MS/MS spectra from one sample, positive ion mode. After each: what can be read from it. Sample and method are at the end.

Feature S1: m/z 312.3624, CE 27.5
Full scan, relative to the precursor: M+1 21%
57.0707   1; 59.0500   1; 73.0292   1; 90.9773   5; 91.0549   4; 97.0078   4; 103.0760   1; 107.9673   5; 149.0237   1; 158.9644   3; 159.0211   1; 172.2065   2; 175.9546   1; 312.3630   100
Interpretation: Tentative composition C21H46N+. This scan alone may not settle the call. It comes off at 1164 s.

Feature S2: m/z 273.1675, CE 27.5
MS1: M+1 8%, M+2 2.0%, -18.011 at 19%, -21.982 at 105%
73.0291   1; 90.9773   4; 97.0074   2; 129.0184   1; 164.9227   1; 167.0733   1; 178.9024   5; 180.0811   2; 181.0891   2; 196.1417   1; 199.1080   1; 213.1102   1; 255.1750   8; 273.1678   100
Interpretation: Composition C12H26NaO5+; not identified further. This ion alone may not settle the call. It comes off at 1175 s.

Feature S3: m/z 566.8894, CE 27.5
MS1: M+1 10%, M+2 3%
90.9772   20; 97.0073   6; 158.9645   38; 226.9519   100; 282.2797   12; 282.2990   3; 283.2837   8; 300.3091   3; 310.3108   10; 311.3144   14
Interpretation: Reads as salt cluster ion (C8O8F12Na5+). It comes off at 1176 s.

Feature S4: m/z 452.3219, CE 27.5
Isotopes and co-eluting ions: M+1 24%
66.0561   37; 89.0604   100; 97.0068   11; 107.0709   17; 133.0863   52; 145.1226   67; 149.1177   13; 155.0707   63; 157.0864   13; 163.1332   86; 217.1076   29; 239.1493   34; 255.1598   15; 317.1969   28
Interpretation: [M+NH4]+ of C22H42O8, probably Bis[2-(2-butoxyethoxy)ethyl] hexandioate, CCCCOCCOCCOC(=O)CCCCC(=O)OCCOCCOCCCC. It comes off at 1164 s.
Annotated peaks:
- 239.1493 = C10H23O6+
- 217.1076 = C10H17O5+
- 163.1332 = C8H19O3+ (*OCCOCCOCCCC)
- 157.0864 = C8H13O3+
- 155.0707 = C8H11O3+
- 149.1177 = C7H17O3+
- 145.1226 = C8H17O2+ (*CCOCCOCCCC)
- 133.0863 = C6H13O3+
- 107.0709 = C4H11O3+
- 89.0604 = C4H9O2+
Candidates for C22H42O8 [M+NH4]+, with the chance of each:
- Bis[2-(2-butoxyethoxy)ethyl] hexandioate, CCCCOCCOCCOC(=O)CCCCC(=O)OCCOCCOCCCC, p=0.71
- something else, p=0.29

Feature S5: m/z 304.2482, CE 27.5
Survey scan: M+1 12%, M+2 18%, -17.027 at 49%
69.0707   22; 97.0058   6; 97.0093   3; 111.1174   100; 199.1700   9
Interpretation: [M+NH4]+ of C16H30O4, probably 2,2,4-Trimethyl-1,3-pentadienol diisobutyrate, CC(C)C(=O)OCC(C)(C)C(OC(=O)C(C)C)C(C)C. Class: Carboxylic acids and derivatives. It comes off at 1163 s.
Annotated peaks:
- 199.1700 = C12H23O2+
- 111.1174 = C8H15+
- 69.0707 = C5H9+
Candidates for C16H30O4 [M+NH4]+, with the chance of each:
- 2,2,4-Trimethyl-1,3-pentadienol diisobutyrate, CC(C)C(=O)OCC(C)(C)C(OC(=O)C(C)C)C(C)C, p=0.87
- (3-butanoyloxy-2,2,4-trimethylpentyl) butanoate, CCCC(=O)OCC(C)(C)C(OC(=O)CCC)C(C)C, p=0.04
- something else, p=0.09

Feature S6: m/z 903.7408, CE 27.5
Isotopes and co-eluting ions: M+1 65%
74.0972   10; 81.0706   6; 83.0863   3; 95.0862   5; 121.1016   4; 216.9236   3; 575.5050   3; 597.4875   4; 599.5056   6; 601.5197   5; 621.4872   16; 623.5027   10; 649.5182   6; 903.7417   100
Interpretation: Tentative composition C57H100NaO6+. It comes off at 1168 s.
Annotated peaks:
- 903.7417 = C57H100NaO6+ precursor
- 649.5182 = C41H70NaO4+
- 623.5027 = C39H68NaO4+
- 621.4872 = C39H66NaO4+
- 601.5197 = C37H70NaO4+
- 597.4875 = C37H66NaO4+
- 121.1016 = C9H13+
- 95.0862 = C7H11+
- 83.0863 = C6H11+
- 81.0706 = C6H9+

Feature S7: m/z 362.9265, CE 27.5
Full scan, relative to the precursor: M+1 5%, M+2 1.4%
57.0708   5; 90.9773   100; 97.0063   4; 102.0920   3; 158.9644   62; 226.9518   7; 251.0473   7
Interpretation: Reads as salt cluster ion (C5H5O10Na6+). It comes off at 1172 s.

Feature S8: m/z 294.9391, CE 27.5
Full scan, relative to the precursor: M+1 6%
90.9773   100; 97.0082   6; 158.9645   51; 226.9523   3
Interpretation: Reads as inorganic or metal-containing ion. It comes off at 1170 s.

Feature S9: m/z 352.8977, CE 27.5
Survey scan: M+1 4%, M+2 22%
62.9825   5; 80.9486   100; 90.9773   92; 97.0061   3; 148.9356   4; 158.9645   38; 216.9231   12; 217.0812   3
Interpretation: Reads as inorganic or metal-containing ion. It comes off at 1170 s.

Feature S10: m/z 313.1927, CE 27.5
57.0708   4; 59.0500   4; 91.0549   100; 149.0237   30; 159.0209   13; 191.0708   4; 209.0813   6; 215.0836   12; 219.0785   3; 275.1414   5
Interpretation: Ranked ion formulas (unconfirmed): C17H30O3P+, score 0.15. Small ions: 91.0549 C7H7+. The spectrum may be mixed. It comes off at 1174 s.

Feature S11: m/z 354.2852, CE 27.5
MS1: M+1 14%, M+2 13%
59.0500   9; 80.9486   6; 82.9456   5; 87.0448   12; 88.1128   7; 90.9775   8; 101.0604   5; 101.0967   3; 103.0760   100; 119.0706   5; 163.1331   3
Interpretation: Tentatively CCCCOCCOCCOCOCCOCCOCCCC (C17H36O6, [M+NH4]+). It comes off at 1164 s.
Annotated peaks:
- 119.0706 = C5H11O3+
- 103.0760 = C5H11O2+
- 101.0604 = C5H9O2+
- 87.0448 = C4H7O2+
- 59.0500 = C3H7O+
Candidates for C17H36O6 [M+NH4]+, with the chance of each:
- CCCCOCCOCCOCOCCOCCOCCCC, p=0.61
- something else, p=0.39

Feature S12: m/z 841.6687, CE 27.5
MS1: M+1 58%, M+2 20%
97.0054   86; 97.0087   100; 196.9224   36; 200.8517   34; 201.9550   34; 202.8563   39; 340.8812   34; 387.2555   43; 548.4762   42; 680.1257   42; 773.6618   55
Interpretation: Composition C51H94KO6+; not identified further. This ion alone may not settle the call. It comes off at 1172 s.

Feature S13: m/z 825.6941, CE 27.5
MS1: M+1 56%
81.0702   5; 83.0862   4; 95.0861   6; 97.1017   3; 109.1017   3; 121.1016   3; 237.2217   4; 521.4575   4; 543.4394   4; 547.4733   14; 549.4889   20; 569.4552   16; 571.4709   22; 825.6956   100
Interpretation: Tentative composition C51H94NaO6+. It comes off at 1166 s.
Annotated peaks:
- 825.6956 = C51H94NaO6+ precursor
- 571.4709 = C35H64NaO4+
- 569.4552 = C35H62NaO4+
- 543.4394 = C33H60NaO4+
- 237.2217 = C16H29O+
- 121.1016 = C9H13+
- 109.1017 = C8H13+
- 97.1017 = C7H13+
- 95.0861 = C7H11+
- 83.0862 = C6H11+
- 81.0702 = C6H9+

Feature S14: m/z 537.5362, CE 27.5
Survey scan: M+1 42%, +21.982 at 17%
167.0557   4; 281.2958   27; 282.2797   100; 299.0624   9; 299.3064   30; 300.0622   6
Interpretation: Tentative composition C34H69N2O2+. This spectrum alone may not be enough to confirm it. It comes off at 1171 s.
Annotated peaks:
- 299.3064 = C18H39N2O+
- 282.2797 = C18H36NO+
- 281.2958 = C18H37N2+
Candidates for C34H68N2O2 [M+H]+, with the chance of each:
- N-[2-(hexadecanoylamino)ethyl]hexadecanamide, CCCCCCCCCCCCCCCC(=O)NCCNC(=O)CCCCCCCCCCCCCCC, p=0.48
- something else, p=0.52

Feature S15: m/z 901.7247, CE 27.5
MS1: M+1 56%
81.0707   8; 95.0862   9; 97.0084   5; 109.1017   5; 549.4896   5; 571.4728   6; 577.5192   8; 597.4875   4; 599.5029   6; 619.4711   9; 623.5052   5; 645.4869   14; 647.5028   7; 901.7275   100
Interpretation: Likely formula C57H98O6 ([M+Na]+, ion C57H98NaO6+). Class: Glycerolipids. This scan alone may not settle the call. It comes off at 1165 s.
Annotated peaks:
- 901.7275 = C57H98NaO6+ precursor
- 647.5028 = C41H68NaO4+
- 645.4869 = C41H66NaO4+
- 619.4711 = C39H64NaO4+
- 599.5029 = C37H68NaO4+
- 597.4875 = C37H66NaO4+
- 577.5192 = C35H70NaO4+
- 109.1017 = C8H13+
- 95.0862 = C7H11+
- 81.0707 = C6H9+

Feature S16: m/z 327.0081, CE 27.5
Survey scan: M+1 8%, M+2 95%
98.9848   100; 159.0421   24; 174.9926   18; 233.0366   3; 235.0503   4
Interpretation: Tentative composition C9H19Cl3O4P+. It comes off at 1167 s.

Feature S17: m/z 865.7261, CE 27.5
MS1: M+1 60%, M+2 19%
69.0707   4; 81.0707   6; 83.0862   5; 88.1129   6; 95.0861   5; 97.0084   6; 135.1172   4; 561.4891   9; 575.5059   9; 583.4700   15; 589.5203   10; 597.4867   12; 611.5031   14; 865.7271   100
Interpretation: Composition C54H98NaO6+; not identified further. Class: Glycerolipids. This scan alone may not settle the call. It comes off at 1175 s.
Annotated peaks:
- 865.7271 = C54H98NaO6+ precursor
- 611.5031 = C38H68NaO4+
- 597.4867 = C37H66NaO4+
- 575.5059 = C37H67O4+
- 135.1172 = C10H15+
- 95.0861 = C7H11+
- 83.0862 = C6H11+
- 81.0707 = C6H9+
- 69.0707 = C5H9+

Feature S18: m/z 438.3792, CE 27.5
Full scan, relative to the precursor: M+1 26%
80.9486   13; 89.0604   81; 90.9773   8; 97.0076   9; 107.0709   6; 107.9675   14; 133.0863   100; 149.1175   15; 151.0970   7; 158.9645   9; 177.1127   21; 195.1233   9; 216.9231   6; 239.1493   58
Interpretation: Likely formula C23H48O6 ([M+NH4]+, ion C23H52NO6+). Class: Organooxygen compounds. It comes off at 1165 s.
Annotated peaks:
- 239.1493 = C10H23O6+
- 195.1233 = C8H19O5+
- 151.0970 = C6H15O4+
- 149.1175 = C7H17O3+
- 107.0709 = C4H11O3+
Candidates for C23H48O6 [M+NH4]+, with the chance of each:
- 2-[2-[2-[2-(2-tridecoxyethoxy)ethoxy]ethoxy]ethoxy]ethanol, CCCCCCCCCCCCCOCCOCCOCCOCCOCCO, p=0.13
- CCCCCCCCCCCC(C)OCCOCCOCCOCCOCCO (in silico), p=0.08
- CCCCCCCC(CCCCC)OCCOCCOCCOCCOCCO, p=0.03
- something else, p=0.76

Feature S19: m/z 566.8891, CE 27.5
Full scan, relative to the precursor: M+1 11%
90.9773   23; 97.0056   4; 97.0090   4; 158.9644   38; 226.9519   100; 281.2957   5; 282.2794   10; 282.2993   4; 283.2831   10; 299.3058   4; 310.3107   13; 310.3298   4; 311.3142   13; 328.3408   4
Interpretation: Reads as salt cluster ion (C8O8F12Na5+). It comes off at 1166 s.

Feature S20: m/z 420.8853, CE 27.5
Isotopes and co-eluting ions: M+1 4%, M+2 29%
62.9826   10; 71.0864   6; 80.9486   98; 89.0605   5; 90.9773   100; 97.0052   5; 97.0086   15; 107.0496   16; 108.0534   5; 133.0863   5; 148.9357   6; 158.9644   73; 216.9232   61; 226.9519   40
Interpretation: Reads as inorganic or metal-containing ion. It comes off at 1168 s.

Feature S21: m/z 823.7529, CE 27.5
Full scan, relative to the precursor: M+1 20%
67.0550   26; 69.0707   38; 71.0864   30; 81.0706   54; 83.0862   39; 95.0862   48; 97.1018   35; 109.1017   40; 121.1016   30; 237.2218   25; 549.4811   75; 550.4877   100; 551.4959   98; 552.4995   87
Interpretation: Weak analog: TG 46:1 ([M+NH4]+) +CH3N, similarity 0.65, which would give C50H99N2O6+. Small ions: 121.1016 C9H13+, 109.1017 C8H13+, 97.1018 C7H13+, 95.0862 C7H11+, 83.0862 C6H11+, 81.0706 C6H9+, 71.0864 C5H11+, 69.0707 C5H9+, 67.0550 C5H7+. It comes off at 1172 s.

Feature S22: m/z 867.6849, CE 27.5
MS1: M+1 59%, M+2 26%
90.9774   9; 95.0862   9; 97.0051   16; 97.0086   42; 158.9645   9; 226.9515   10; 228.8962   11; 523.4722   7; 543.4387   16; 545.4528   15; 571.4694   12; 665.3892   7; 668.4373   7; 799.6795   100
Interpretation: Composition C53H96KO6+; not identified further. This ion alone may not settle the call. It comes off at 1172 s.

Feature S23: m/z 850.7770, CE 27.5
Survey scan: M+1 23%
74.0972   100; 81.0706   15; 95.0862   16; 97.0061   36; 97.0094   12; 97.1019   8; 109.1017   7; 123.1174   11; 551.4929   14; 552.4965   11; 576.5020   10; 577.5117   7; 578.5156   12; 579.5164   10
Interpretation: Tentative composition C53H102NO6+. What was isolated is the M+2 isotope of that ion. It comes off at 1170 s.

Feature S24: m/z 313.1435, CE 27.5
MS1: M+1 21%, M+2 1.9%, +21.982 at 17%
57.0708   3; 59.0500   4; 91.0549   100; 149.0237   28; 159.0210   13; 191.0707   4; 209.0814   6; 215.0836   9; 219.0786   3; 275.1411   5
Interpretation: Likely Benzyl butyl phthalate, CCCCOC(=O)c1ccccc1C(=O)OCc1ccccc1 or a close isomer (C19H20O4, [M+H]+). Class: Benzene and substituted derivatives. It comes off at 1167 s.
Annotated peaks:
- 209.0814 = C11H13O4+
- 191.0707 = C11H11O3+
- 149.0237 = C8H5O3+
- 91.0549 = C7H7+
Candidates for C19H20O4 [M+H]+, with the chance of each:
- Benzyl butyl phthalate, CCCCOC(=O)c1ccccc1C(=O)OCc1ccccc1, p=0.83
- something else, p=0.17

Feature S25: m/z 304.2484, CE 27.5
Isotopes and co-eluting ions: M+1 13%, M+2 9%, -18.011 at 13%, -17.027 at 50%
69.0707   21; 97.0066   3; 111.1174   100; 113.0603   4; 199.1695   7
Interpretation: [M+NH4]+ of C16H30O4, probably 2,2,4-Trimethyl-1,3-pentadienol diisobutyrate, CC(C)C(=O)OCC(C)(C)C(OC(=O)C(C)C)C(C)C. Class: Carboxylic acids and derivatives. It comes off at 1173 s.
Annotated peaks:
- 199.1695 = C12H23O2+
- 111.1174 = C8H15+
- 69.0707 = C5H9+
Candidates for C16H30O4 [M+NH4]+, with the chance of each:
- 2,2,4-Trimethyl-1,3-pentadienol diisobutyrate, CC(C)C(=O)OCC(C)(C)C(OC(=O)C(C)C)C(C)C, p=0.88
- (3-butanoyloxy-2,2,4-trimethylpentyl) butanoate, CCCC(=O)OCC(C)(C)C(OC(=O)CCC)C(C)C, p=0.04
- something else, p=0.08

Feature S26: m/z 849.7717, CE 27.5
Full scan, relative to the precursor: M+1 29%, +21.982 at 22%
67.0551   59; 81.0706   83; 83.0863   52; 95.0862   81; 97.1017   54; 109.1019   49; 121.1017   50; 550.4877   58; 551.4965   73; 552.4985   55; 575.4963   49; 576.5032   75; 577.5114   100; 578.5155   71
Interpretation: Composition C53H102NO6+; not identified further. Class: Glycerolipids. What was isolated is the M+1 isotope of that ion. It comes off at 1174 s.

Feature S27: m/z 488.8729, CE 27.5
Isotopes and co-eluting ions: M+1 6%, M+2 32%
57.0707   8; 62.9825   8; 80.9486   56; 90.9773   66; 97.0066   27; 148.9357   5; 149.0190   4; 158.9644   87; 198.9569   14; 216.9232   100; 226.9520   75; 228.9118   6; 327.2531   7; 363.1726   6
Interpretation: Reads as inorganic or metal-containing ion. It comes off at 1171 s.

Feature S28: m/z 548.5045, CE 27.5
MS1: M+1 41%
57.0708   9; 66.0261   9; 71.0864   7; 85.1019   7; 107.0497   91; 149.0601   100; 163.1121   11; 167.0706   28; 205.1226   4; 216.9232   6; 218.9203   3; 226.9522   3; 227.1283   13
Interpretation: Likely Irganox 1076, CCCCCCCCCCCCCCCCCCOC(=O)CCc1cc(C(C)(C)C)c(O)c(C(C)(C)C)c1 or a close isomer (C35H62O3, [M+NH4]+). Class: Fatty Acyls. It comes off at 1172 s.
Annotated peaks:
- 205.1226 = C13H17O2+
- 167.0706 = C9H11O3+
- 163.1121 = C11H15O+
- 149.0601 = C9H9O2+
- 107.0497 = C7H7O+
- 85.1019 = C6H13+
- 71.0864 = C5H11+
- 57.0708 = C4H9+
Candidates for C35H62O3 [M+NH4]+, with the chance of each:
- Irganox 1076, CCCCCCCCCCCCCCCCCCOC(=O)CCc1cc(C(C)(C)C)c(O)c(C(C)(C)C)c1, p=0.83
- something else, p=0.17

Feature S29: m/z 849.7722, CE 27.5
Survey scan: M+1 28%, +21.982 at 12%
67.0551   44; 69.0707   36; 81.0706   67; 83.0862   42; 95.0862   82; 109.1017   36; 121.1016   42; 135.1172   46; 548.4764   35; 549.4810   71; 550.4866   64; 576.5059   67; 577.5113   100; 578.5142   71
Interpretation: Composition C53H102NO6+; not identified further. Class: Glycerolipids. What was isolated is the M+1 isotope of that ion. It comes off at 1164 s.

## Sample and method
Species: Homo sapiens
Instrument: Thermo Q Exactive Orbitrap
Preparation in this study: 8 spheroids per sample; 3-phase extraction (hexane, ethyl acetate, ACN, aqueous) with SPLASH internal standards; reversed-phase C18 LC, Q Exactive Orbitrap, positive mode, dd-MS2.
Run details: method: hexane phase; reversed phase C18; positive mode; time: day 6; extract: hexane phase; treatment: adipogenic differentiation cocktail; material: Adipocyte spheroids; strain: TERT-hWA
Title: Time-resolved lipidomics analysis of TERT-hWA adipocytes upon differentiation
